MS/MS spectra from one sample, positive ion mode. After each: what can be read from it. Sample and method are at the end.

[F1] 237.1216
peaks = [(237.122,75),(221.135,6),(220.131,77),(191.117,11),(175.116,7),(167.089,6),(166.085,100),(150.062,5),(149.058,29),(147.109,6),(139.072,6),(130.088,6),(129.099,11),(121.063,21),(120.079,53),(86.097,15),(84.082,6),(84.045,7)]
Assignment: Ion C12H17N2O3+, likely [M+H]+ of C12H16N2O3; structure open. Class: Carboxylic acids and derivatives. This scan alone may not settle the call. Elutes at 1.9 min.
Annotated peaks: 84.045 = C4H6NO+; 86.097 = C5H12N+; 120.079 = C8H10N+; 121.063 = C8H9O+; 149.058 = C9H9O2+ loss of C3H8N2O; 166.085 = C9H12NO2+ loss of C3H5NO; 191.117 = C11H15N2O+ loss of CH2O2; 237.122 = C12H17N2O3+ precursor
Ranked candidates for C12H16N2O3 [M+H]+: Ala-phe, CC(N)C(=O)NC(Cc1ccccc1)C(=O)O, p=0.23; beta-Ala-Phe, NCCC(=O)NC(Cc1ccccc1)C(=O)O, p=0.05; not listed, p=0.72

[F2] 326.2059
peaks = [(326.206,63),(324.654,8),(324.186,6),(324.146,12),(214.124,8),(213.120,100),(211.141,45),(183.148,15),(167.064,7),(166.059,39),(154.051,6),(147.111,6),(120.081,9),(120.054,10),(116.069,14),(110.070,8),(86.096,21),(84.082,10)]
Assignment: Ion C16H28N3O4+, likely [M+H]+ of C16H27N3O4; structure open. Elutes at 1.9 min.
Annotated peaks: 86.096 = C5H12N+; 110.070 = C5H8N3+; 116.069 = C5H10NO2+; 120.054 = C6H6N3+; 147.111 = C6H15N2O2+; 166.059 = C7H8N3O2+; 183.148 = C10H19N2O+; 211.141 = C11H19N2O2+; 326.206 = C16H28N3O4+ precursor
Ranked candidates for C16H27N3O4 [M+H]+: Ile-Pro-Pro, CCC(C)C(N)C(=O)N1CCCC1C(=O)N1CCCC1C(=O)O, p=0.45; Leu-Pro-Pro, CC(C)CC(N)C(=O)N1CCCC1C(=O)N1CCCC1C(=O)O, p=0.31; not listed, p=0.24

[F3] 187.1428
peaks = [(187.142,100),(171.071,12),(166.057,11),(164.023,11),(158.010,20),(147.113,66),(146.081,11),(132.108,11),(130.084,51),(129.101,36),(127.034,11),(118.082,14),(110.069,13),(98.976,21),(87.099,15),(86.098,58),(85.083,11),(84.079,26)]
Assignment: Best ion formula, uncertain: C9H19N2O2+. Elutes at 1.7 min.

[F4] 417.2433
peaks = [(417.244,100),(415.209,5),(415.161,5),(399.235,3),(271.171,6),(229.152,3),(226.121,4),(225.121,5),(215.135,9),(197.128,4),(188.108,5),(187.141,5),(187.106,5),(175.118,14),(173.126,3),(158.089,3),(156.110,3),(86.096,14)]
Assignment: Best ion formula, uncertain: C17H33N6O6+. Elutes at 1.9 min.
Annotated peaks: 86.096 = C5H12N+; 173.126 = C8H17N2O2+; 175.118 = C6H15N4O2+; 187.106 = C8H15N2O3+; 225.121 = C11H17N2O3+; 229.152 = C11H21N2O3+; 271.171 = C7H23N6O5+; 417.244 = C17H33N6O6+ precursor
Ranked candidates for C17H32N6O6 [M+H]+: CC(C)CC(NC(=O)CCC(N)C(=O)O)C(=O)NC(CCCN=C(N)N)C(=O)O, p=0.15; glutamylisoleucylarginine, CCC(C)C(NC(=O)C(N)CCC(=O)O)C(=O)NC(CCCN=C(N)N)C(=O)O, p=0.09; isoleucylglutamylarginine, CCC(C)C(N)C(=O)NC(CCC(=O)O)C(=O)NC(CCCN=C(N)N)C(=O)O, p=0.03; not listed, p=0.73

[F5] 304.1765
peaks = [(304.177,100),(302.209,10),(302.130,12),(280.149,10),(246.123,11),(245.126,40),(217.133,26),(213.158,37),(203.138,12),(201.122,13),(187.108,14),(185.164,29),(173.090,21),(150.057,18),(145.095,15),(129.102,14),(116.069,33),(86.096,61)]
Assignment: [M+H]+ of C15H21N5O2; a weak lead is N=C(N)NCCCC1NC(=O)C(Cc2ccccc2)NC1=O or something close to it. This scan alone may not settle the call. Elutes at 1.9 min.
Annotated peaks: 86.096 = C5H12N+; 116.069 = C5H10NO2+; 129.102 = C6H13N2O+; 145.095 = C6H13N2O2+; 187.108 = C11H13N3+•; 217.133 = C13H17N2O+ loss of C2H5N3O; 245.126 = C14H17N2O2+ loss of CH5N3; 246.123 = C13H16N3O2+ loss of C2H6N2; 304.177 = C15H22N5O2+ precursor
Ranked candidates for C15H21N5O2 [M+H]+: N=C(N)NCCCC1NC(=O)C(Cc2ccccc2)NC1=O, p=0.57; not listed, p=0.43

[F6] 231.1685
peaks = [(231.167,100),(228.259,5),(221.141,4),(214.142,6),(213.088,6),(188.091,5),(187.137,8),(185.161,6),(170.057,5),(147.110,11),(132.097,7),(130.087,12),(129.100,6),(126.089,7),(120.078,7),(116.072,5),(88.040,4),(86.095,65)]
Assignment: Ion C11H23N2O3+, likely [M+H]+ of C11H22N2O3; structure open. Class: Carboxylic acids and derivatives. This scan alone may not settle the call. Elutes at 1.8 min.
Annotated peaks: 86.095 = C5H12N+; 129.100 = C6H13N2O+; 214.142 = C11H20NO3+ loss of NH3; 231.167 = C11H23N2O3+ precursor

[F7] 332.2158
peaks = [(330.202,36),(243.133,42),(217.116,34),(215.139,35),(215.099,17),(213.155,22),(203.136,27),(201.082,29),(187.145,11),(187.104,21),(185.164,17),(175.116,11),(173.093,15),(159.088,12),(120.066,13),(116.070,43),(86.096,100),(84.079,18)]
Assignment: Ion C15H30N3O5+, likely [M+H]+ of C15H29N3O5; structure open. Class: Polypeptides. This scan alone may not settle the call. Elutes at 1.9 min.
Annotated peaks: 84.079 = C5H10N+; 86.096 = C5H12N+; 116.070 = C5H10NO2+; 120.066 = C7H8N2+•; 185.164 = C10H21N2O+; 203.136 = C9H19N2O3+; 215.099 = C9H15N2O4+; 215.139 = C10H19N2O3+; 217.116 = C9H17N2O4+; 243.133 = C11H19N2O4+ loss of C4H11NO
Ranked candidates for C15H29N3O5 [M+H]+: Ile-Val-Thr, CCC(C)C(N)C(=O)NC(C(=O)NC(C(=O)O)C(C)O)C(C)C, p=0.21; Leu-Val-Thr, CC(C)CC(N)C(=O)NC(C(=O)NC(C(=O)O)C(C)O)C(C)C, p=0.17; not listed, p=0.62

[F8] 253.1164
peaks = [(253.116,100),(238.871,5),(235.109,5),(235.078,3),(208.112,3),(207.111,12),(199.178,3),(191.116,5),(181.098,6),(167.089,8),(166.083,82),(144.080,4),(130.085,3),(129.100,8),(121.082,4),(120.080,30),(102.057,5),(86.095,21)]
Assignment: The ion is C12H17N2O4+. This scan alone may not settle the call. Elutes at 1.8 min.

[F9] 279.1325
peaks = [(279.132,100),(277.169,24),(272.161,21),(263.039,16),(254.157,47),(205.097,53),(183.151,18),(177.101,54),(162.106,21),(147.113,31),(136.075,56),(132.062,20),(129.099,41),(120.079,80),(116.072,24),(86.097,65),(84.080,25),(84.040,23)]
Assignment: The ion is C14H19N2O4+. This scan alone may not settle the call. Elutes at 1.9 min.

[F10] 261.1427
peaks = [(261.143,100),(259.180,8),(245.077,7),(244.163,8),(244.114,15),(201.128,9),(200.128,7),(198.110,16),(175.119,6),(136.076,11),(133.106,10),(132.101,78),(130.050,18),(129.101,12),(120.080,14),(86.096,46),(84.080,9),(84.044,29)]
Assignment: [M+H]+ of C11H20N2O5; a weak lead is gamma-Glutamylleucine, CC(C)CC(NC(=O)CCC(N)C(=O)O)C(=O)O or something close to it. Class: Carboxylic acids and derivatives. Elutes at 1.9 min.
Annotated peaks: 84.044 = C4H6NO+; 84.080 = C5H10N+; 86.096 = C5H12N+; 120.080 = C8H10N+; 129.101 = C6H13N2O+; 130.050 = C5H8NO3+; 132.101 = C6H14NO2+; 198.110 = C10H16NO3+ loss of CH5NO2; 200.128 = C10H18NO3+ loss of CH3NO2; 244.114 = C11H18NO5+ loss of NH3; 261.143 = C11H21N2O5+ precursor
Ranked candidates for C11H20N2O5 [M+H]+: gamma-Glutamylleucine, CC(C)CC(NC(=O)CCC(N)C(=O)O)C(=O)O, p=0.51; gamma-Glu-Ile, CCC(C)C(NC(=O)CCC(N)C(=O)O)C(=O)O, p=0.14; not listed, p=0.35

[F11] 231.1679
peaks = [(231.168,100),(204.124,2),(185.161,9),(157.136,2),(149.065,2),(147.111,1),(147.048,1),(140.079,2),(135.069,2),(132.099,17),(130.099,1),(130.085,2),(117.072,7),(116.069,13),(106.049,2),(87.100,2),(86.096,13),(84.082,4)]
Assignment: The ion is C11H23N2O3+. This scan alone may not settle the call. Elutes at 1.9 min.

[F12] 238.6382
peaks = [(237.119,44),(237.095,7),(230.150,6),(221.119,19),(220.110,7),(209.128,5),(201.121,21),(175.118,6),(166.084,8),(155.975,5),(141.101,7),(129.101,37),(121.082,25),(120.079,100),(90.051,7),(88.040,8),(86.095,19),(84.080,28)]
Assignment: Unassigned. Elutes at 1.7 min.

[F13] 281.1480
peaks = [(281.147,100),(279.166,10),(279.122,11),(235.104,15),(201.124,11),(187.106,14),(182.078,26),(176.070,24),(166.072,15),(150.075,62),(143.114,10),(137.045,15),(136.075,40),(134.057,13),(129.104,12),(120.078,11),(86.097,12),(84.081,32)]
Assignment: [M+H]+ of C14H20N2O4; a weak lead is Tyrosyl-Valine, CC(C)C(NC(=O)C(N)Cc1ccc(O)cc1)C(=O)O or something close to it. Class: Carboxylic acids and derivatives. This scan alone may not settle the call. Elutes at 1.7 min.
Annotated peaks: 84.081 = C5H10N+; 136.075 = C8H10NO+; 150.075 = C5H12NO4+; 166.072 = C8H10N2O2+•; 176.070 = C10H10NO2+; 187.106 = C8H15N2O3+ loss of C6H6O; 281.147 = C14H21N2O4+ precursor
Ranked candidates for C14H20N2O4 [M+H]+: Tyrosyl-Valine, CC(C)C(NC(=O)C(N)Cc1ccc(O)cc1)C(=O)O, p=0.19; not listed, p=0.81

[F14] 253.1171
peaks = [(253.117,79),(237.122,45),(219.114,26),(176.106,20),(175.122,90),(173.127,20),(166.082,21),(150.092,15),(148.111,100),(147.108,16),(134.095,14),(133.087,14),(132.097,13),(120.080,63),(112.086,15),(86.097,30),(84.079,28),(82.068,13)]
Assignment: Ion C12H17N2O4+, likely [M+H]+ of C12H16N2O4; structure open. This scan alone may not settle the call. Elutes at 1.8 min.
Annotated peaks: 84.079 = C5H10N+; 86.097 = C5H12N+; 120.080 = C8H10N+; 133.087 = C9H11N+•; 134.095 = C9H12N+; 148.111 = C10H14N+; 175.122 = C11H15N2+ loss of CH2O4; 176.106 = C11H14NO+ loss of CH3NO3; 253.117 = C12H17N2O4+ precursor
Ranked candidates for C12H16N2O4 [M+H]+: Ser-phe, NC(CO)C(=O)NC(Cc1ccccc1)C(=O)O, p=0.15; not listed, p=0.85

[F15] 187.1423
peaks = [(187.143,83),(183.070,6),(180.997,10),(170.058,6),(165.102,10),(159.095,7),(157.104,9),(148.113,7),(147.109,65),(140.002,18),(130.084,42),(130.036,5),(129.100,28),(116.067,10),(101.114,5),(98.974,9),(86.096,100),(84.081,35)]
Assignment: Ion C9H19N2O2+, likely [M+H]+ of C9H18N2O2; structure open. This scan alone may not settle the call. Elutes at 1.7 min.
Annotated peaks: 84.081 = C5H10N+; 86.096 = C5H12N+; 129.100 = C6H13N2O+ loss of C3H6O; 130.084 = C6H12NO2+ loss of C3H7N; 187.143 = C9H19N2O2+ precursor

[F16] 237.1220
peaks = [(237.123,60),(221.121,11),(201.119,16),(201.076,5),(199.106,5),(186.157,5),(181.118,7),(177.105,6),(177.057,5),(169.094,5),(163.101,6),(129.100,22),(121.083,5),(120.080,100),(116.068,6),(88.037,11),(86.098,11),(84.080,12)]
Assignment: Ion C12H17N2O3+, likely [M+H]+ of C12H16N2O3; structure open. Elutes at 1.7 min.
Annotated peaks: 84.080 = C5H10N+; 120.080 = C8H10N+; 129.100 = C6H13N2O+; 199.106 = C9H15N2O3+ loss of C3H2; 237.123 = C12H17N2O3+ precursor

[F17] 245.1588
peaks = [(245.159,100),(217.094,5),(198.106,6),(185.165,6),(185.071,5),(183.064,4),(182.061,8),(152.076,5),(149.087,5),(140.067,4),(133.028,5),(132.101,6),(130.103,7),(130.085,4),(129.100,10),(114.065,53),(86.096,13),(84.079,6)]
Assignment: Ion C10H21N4O3+, likely [M+H]+ of C10H20N4O3; structure open. This scan alone may not settle the call. Elutes at 1.9 min.
Annotated peaks: 86.096 = C5H12N+; 114.065 = C4H8N3O+; 129.100 = C6H13N2O+; 130.085 = C6H12NO2+; 132.101 = C6H14NO2+; 133.028 = C8H5O2+; 245.159 = C10H21N4O3+ precursor

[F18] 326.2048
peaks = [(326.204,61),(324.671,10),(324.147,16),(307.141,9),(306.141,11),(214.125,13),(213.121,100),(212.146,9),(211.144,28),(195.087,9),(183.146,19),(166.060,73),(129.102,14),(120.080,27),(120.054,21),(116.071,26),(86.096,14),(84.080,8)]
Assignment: Best ion formula, uncertain: C16H28N3O4+. Elutes at 1.9 min.
Annotated peaks: 84.080 = C5H10N+; 86.096 = C5H12N+; 120.054 = C6H6N3+; 120.080 = C8H10N+; 129.102 = C6H13N2O+; 166.060 = C7H8N3O2+; 183.146 = C10H19N2O+; 211.144 = C11H19N2O2+; 213.121 = C10H17N2O3+; 326.204 = C16H28N3O4+ precursor
Ranked candidates for C16H27N3O4 [M+H]+: Ile-Pro-Pro, CCC(C)C(N)C(=O)N1CCCC1C(=O)N1CCCC1C(=O)O, p=0.39; Leu-Pro-Pro, CC(C)CC(N)C(=O)N1CCCC1C(=O)N1CCCC1C(=O)O, p=0.10; not listed, p=0.51

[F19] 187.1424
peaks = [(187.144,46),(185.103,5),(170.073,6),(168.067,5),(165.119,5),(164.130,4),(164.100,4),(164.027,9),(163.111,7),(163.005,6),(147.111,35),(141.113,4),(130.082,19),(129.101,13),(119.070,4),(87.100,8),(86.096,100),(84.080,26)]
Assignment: Ion C9H19N2O2+, likely [M+H]+ of C9H18N2O2; structure open. This scan alone may not settle the call. Elutes at 1.7 min.
Annotated peaks: 84.080 = C5H10N+; 86.096 = C5H12N+; 129.101 = C6H13N2O+ loss of C3H6O; 147.111 = C6H15N2O2+ loss of C3H4; 187.144 = C9H19N2O2+ precursor

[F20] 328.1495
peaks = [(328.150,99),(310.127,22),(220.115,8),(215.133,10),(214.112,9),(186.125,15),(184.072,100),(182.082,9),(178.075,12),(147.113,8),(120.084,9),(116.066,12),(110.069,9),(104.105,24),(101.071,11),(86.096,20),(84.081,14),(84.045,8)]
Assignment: Tentatively the lipid LPC 4:0 (C12H26NO7P, [M+H]+). This scan alone may not settle the call. Elutes at 1.7 min.
Annotated peaks: 84.045 = C4H6NO+; 84.081 = C5H10N+; 86.096 = C5H12N+; 104.105 = C5H14NO+; 184.072 = C5H15NO4P+; 328.150 = C12H27NO7P+ precursor

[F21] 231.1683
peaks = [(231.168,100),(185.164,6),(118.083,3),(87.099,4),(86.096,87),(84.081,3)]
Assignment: [M+H]+ of C11H22N2O3; a weak lead is H-Ile-Val-OH, CCC(C)C(N)C(=O)NC(C(=O)O)C(C)C or something close to it. Class: Carboxylic acids and derivatives. Elutes at 1.8 min.
Annotated peaks: 86.096 = C5H12N+; 185.164 = C10H21N2O+ loss of CH2O2; 231.168 = C11H23N2O3+ precursor
Ranked candidates for C11H22N2O3 [M+H]+: H-Ile-Val-OH, CCC(C)C(N)C(=O)NC(C(=O)O)C(C)C, p=0.51; Leucylvaline, CC(C)CC(N)C(=O)NC(C(=O)O)C(C)C, p=0.06; not listed, p=0.43

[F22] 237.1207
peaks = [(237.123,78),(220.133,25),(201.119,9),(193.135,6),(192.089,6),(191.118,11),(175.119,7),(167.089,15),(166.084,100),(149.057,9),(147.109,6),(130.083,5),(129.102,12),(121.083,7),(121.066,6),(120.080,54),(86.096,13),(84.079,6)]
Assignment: Ion C12H17N2O3+, likely [M+H]+ of C12H16N2O3; structure open. Class: Carboxylic acids and derivatives. This scan alone may not settle the call. Elutes at 1.9 min.
Annotated peaks: 84.079 = C5H10N+; 86.096 = C5H12N+; 120.080 = C8H10N+; 129.102 = C6H13N2O+; 166.084 = C9H12NO2+ loss of C3H5NO; 237.123 = C12H17N2O3+ precursor
Ranked candidates for C12H16N2O3 [M+H]+: Ala-phe, CC(N)C(=O)NC(Cc1ccccc1)C(=O)O, p=0.13; beta-Ala-Phe, NCCC(=O)NC(Cc1ccccc1)C(=O)O, p=0.08; 2-[[2-(methylamino)acetyl]amino]-3-phenylpropanoic acid, CNCC(=O)NC(Cc1ccccc1)C(=O)O (in silico), p=0.03; not listed, p=0.76

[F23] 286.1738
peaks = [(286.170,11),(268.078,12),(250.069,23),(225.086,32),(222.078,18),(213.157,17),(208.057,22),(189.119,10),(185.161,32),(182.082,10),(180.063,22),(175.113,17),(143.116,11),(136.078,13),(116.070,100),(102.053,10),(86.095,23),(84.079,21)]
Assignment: The ion is C13H24N3O4+. This scan alone may not settle the call. Elutes at 1.8 min.

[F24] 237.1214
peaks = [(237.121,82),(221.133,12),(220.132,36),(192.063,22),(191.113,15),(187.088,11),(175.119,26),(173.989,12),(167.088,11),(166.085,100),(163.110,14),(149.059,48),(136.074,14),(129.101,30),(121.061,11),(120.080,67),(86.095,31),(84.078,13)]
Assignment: [M+H]+ of C12H16N2O3; a weak lead is Ala-phe, CC(N)C(=O)NC(Cc1ccccc1)C(=O)O or something close to it. Class: Carboxylic acids and derivatives. Elutes at 1.9 min.
Annotated peaks: 86.095 = C5H12N+; 120.080 = C8H10N+; 129.101 = C6H13N2O+; 136.074 = C8H10NO+; 149.059 = C9H9O2+ loss of C3H8N2O; 163.110 = C11H15O+ loss of CH2N2O2; 166.085 = C9H12NO2+ loss of C3H5NO; 192.063 = C10H10NO3+ loss of C2H7N; 237.121 = C12H17N2O3+ precursor
Ranked candidates for C12H16N2O3 [M+H]+: Ala-phe, CC(N)C(=O)NC(Cc1ccccc1)C(=O)O, p=0.23; beta-Ala-Phe, NCCC(=O)NC(Cc1ccccc1)C(=O)O, p=0.16; not listed, p=0.61

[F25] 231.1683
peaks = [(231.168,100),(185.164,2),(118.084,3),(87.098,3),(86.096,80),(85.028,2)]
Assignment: [M+H]+ of C11H22N2O3; a weak lead is H-Ile-Val-OH, CCC(C)C(N)C(=O)NC(C(=O)O)C(C)C or something close to it. Class: Carboxylic acids and derivatives. Elutes at 1.8 min.
Annotated peaks: 86.096 = C5H12N+; 231.168 = C11H23N2O3+ precursor
Ranked candidates for C11H22N2O3 [M+H]+: H-Ile-Val-OH, CCC(C)C(N)C(=O)NC(C(=O)O)C(C)C, p=0.51; Leucylvaline, CC(C)CC(N)C(=O)NC(C(=O)O)C(C)C, p=0.06; not listed, p=0.43

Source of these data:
Sample origin: Mus musculus
Acquired on: maXis
Preparation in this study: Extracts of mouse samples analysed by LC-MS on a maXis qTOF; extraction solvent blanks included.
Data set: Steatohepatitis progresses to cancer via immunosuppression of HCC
